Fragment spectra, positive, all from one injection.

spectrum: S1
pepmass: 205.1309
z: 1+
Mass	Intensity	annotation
205.131	1.00	C10H18N2NaO+ (precursor)
178.120	0.58	C9H17NNaO+ (HCN lost)
188.034	0.26
179.123	0.04
145.101	0.03
113.963	0.03
141.978	0.03
187.111	0.03
159.116	0.03
164.033	0.02
Call: Ion formula C10H18N2NaO+; adduct and structure open. A better scan would help confirm this. Estimated probability 0.93. RT = 213 s

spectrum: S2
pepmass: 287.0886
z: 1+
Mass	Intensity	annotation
287.089	1.00	C14H16NaO5+ (precursor)
113.060	0.40	C6H9O2+
190.060	0.13	C9H11NaO3+•
165.054	0.06	C9H9O3+
69.033	0.03	C4H5O+
95.049	0.03	C6H7O+
245.078	0.02	C12H14NaO4+ (C2H2O lost)
81.070	0.02	C6H9+
Call: Best ion formula, uncertain: C14H16NaO5+. Estimated probability 0.51. RT = 213 s

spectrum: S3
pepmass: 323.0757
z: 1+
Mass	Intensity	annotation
274.998	1.00
261.075	0.81	C14H13O5+ (CH2O3 lost)
219.065	0.72	C12H11O4+
165.066	0.41
263.055	0.31	C13H11O6+ (C2H4O2 lost)
243.065	0.24	C14H11O4+ (CH4O4 lost)
305.064	0.19	C15H13O7+ (H2O lost)
269.044	0.18	C15H9O5+ (3 H2O lost)
151.039	0.18	C8H7O3+
136.076	0.16
257.995	0.14
245.044	0.13	C13H9O5+ (C2H6O3 lost)
191.070	0.13	C11H11O3+
213.054	0.12	C13H9O3+
Call: Likely formula C15H14O8 ([M+H]+, ion C15H15O8+). Estimated probability 0.91. RT = 214 s.
Candidates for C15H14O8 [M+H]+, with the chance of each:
- COc1cc(O)c(C(=O)O)c(C2=CC(=O)OC2(C)CC(=O)O)c1, p=0.30
- COc1cc(O)c2c(c1)C1(CC(=O)O)OC(=O)CC1(C)OC2=O, p=0.08
- COc1cc(O)c2c(c1)C(=CC(=O)O)C(C)(CC(=O)O)OC2=O, p=0.06
- none of these, p=0.56

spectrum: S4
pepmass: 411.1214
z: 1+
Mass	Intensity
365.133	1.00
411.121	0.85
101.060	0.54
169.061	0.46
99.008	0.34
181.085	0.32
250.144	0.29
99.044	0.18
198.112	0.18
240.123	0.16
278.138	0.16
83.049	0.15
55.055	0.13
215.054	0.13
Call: Candidate ion formulas, none certain: C18H23N2O7S+ 0.66. If right, neutral C18H22N2O7S, [M+H]+. If C18H23N2O7S+: assigned ions: 365.133 C17H21N2O7+, 278.138 C15H20NO4+, 250.144 C14H20NO3+, 240.123 C12H18NO4+, 215.054 C9H11O6+, 198.112 C10H16NO3+, 181.085 C10H13O3+, 169.061 C7H9N2O3+, 101.060 C5H9O2+, 99.044 C5H7O2+, 99.008 C4H3O3+, 83.049 C5H7O+, 55.055 C4H7+. RT = 214 s

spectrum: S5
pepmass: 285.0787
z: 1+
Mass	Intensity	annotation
285.079	1.00	C13H17O5S+ (precursor)
95.049	0.92	C6H7O+
179.070	0.54	C10H11O3+
137.060	0.51	C8H9O2+
252.069	0.40
89.060	0.32	C4H9O2+
151.075	0.31	C9H11O2+
67.054	0.27	C5H7+
133.065	0.25	C9H9O+
119.049	0.24	C8H7O+
165.037	0.21	C9H9OS+
81.033	0.21	C5H5O+
167.016	0.20	C8H7O2S+
197.063	0.19	C10H13O2S+ (C3H4O3 lost)
Call: Best ion formula, uncertain: C13H17O5S+. Estimated probability 0.76. RT = 214 s

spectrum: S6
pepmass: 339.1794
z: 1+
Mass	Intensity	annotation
321.169	1.00	C18H25O5+ (H2O lost)
193.097	0.82
245.153	0.58	C16H21O2+ (C2H6O4 lost)
275.164	0.55	C17H23O3+ (CH2O2 + H2O lost)
263.127	0.46	C15H19O4+ (C3H8O2 lost)
257.153	0.46	C17H21O2+ (CH6O4 lost)
217.122	0.45	C14H17O2+
303.158	0.41	C18H23O4+ (2 H2O lost)
276.134	0.37
241.969	0.36
211.108	0.36
339.178	0.33	C18H27O6+ (precursor)
139.075	0.32	C8H11O2+
177.091	0.28	C11H13O2+
Call: Likely formula C18H26O6 ([M+H]+, ion C18H27O6+). A better scan would help confirm this. Estimated probability 0.75. RT = 216 s

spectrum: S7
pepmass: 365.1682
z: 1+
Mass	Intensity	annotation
365.165	1.00	C16H26N2NaO6+ (precursor)
268.115	0.18	C11H19NNaO5+ (C5H7NO lost)
154.047	0.09	C5H9NNaO3+
234.110	0.05	C11H17NNaO3+
306.131	0.03	C14H21NNaO5+ (C2H5NO lost)
269.118	0.01
319.154	0.01
97.065	0.01	C6H9O+
72.081	0.01	C4H10N+
119.049	0.01	C8H7O+
81.070	0.01	C6H9+
325.141	0.01
329.211	0.01
120.081	0.01	C8H10N+
Call: Likely formula C16H26N2O6 ([M+Na]+, ion C16H26N2NaO6+). Class: Carboxylic acids and derivatives. Estimated probability 0.90. RT = 217 s

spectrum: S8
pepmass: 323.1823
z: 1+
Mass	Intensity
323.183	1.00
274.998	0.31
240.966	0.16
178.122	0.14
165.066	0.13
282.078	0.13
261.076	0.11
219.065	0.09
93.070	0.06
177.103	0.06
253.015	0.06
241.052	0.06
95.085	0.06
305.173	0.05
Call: By mass alone: 95.085 C7H11+, 93.070 C7H9+. RT = 218 s

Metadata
Organism or sample type: Alternaria
MS platform: Q Exactive
Material: fungal culture extract
Time: 3 weeks
Extract: ethyl acetate
Method: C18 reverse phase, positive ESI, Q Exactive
Project: Chemical and Genetic Fungal Diversity
Tags: LCMS, ALTERNARIA
